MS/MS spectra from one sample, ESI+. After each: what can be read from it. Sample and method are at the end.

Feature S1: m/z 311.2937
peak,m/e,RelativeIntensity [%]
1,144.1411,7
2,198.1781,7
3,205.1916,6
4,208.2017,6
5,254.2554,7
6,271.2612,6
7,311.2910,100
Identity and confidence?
Best ion formula, uncertain: C20H39O2+. This scan alone may not settle the call. Retention time: 7.8 min.

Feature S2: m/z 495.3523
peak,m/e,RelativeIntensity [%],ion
1,89.0580,23,
2,133.0843,22,
3,177.1116,10,
4,221.1358,5,
5,311.2927,100,C20H39O2+
6,312.2961,26,
Annotation?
Best ion formula, uncertain: C24H52N2O6P+. This scan alone may not settle the call. (p = 0.69). Retention time: 7.9 min.

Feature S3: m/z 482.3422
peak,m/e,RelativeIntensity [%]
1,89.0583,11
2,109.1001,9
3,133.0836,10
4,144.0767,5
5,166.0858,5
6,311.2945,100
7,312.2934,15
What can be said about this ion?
Fragments with one fitting formula: 109.1001 C8H13+, 89.0583 C4H9O2+. No confident formula. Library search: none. Retention time: 7.9 min.

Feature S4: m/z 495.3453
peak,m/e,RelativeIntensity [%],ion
1,89.0580,22,
2,133.0849,28,
3,177.1104,15,
4,221.1380,4,
5,311.2937,100,C20H39O2+
6,312.2961,17,
Best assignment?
Best ion formula, uncertain: C32H47O4+. This scan alone may not settle the call. (p = 0.78). Retention time: 7.9 min.

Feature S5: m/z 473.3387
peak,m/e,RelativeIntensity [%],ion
1,87.0423,5,
2,89.0578,22,
3,133.0845,31,
4,177.1113,16,
5,221.1373,5,
6,267.2645,4,C18H35O+
7,311.2930,100,C20H39O2+
8,312.2955,17,
Annotation?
Best ion formula, uncertain: C28H45N2O4+. This scan alone may not settle the call. (p = 0.68). Retention time: 7.9 min.

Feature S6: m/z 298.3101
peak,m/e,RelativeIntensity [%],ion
1,85.0296,3,
2,95.0827,3,
3,97.1009,3,C7H13+
4,116.1027,4,
5,187.1525,3,
6,200.2024,3,
7,254.8922,3,
8,256.2161,2,
9,256.2632,54,C16H34NO+ (loss of C3H6)
10,257.2625,16,
11,280.3008,2,
12,282.2767,4,C18H36NO+ (loss of CH4)
13,298.3100,100,precursor
What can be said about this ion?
Tentatively N-ethylheptadecanamide, CCCCCCCCCCCCCCCCC(=O)NCC or a related isomer (C19H39NO, [M+H]+). Class: Fatty Acyls. This scan alone may not settle the call. (p = 0.50). Retention time: 7.9 min.

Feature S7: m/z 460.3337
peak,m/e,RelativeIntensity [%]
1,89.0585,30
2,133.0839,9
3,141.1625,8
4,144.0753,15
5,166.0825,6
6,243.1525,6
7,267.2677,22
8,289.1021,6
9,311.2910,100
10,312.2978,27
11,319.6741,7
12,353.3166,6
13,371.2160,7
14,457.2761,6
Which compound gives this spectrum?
Fragments with one fitting formula: 144.0753 C5H10N3O2+, 141.1625 C10H21+, 89.0585 C4H9O2+. No confident formula. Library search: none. Retention time: 7.9 min.

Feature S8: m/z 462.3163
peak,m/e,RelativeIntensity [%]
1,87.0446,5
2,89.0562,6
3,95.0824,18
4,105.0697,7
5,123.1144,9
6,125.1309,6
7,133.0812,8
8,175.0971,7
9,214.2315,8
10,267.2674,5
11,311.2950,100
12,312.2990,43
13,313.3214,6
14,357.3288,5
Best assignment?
Fragments with one fitting formula: 125.1309 C9H17+, 105.0697 C8H9+. No confident formula. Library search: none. Retention time: 7.9 min.

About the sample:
Sample origin: Homo sapiens
Acquired on: maXis
Study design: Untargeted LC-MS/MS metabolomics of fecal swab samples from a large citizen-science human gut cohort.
Material: feces
Extract: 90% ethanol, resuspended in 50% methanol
Clinical group: unhealthy (not otherwise specified)
Study: AmericanGut3K dataset
